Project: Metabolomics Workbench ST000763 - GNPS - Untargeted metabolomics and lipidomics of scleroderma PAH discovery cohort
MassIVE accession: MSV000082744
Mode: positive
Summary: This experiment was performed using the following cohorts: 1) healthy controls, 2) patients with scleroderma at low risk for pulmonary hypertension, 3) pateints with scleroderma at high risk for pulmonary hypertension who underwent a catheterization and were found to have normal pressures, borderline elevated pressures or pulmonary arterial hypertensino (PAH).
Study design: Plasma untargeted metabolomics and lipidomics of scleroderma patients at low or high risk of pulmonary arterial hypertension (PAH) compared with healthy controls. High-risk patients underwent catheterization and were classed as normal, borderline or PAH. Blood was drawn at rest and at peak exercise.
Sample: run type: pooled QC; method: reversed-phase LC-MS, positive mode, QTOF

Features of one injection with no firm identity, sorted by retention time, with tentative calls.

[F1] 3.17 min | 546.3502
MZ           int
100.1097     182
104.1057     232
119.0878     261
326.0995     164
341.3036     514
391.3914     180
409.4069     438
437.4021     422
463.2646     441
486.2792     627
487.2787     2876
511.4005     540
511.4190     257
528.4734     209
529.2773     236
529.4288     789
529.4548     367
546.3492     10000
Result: Precursor loses C3H9N to 487.2787.

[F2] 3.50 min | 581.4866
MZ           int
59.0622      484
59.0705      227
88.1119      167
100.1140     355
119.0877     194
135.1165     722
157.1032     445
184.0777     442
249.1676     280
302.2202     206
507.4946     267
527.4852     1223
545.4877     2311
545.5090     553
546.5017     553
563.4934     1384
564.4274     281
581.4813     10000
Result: Precursor loses HCl to 545.5090. Fragments with one fitting formula: 135.1165 C10H15+, 88.1119 C5H14N+.

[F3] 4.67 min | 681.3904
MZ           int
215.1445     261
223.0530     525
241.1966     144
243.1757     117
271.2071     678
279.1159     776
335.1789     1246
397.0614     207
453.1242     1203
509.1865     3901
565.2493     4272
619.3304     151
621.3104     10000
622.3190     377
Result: Ranked ion formulas (unconfirmed): C43H57N2OS2+ (score 0.26, explains 100%).
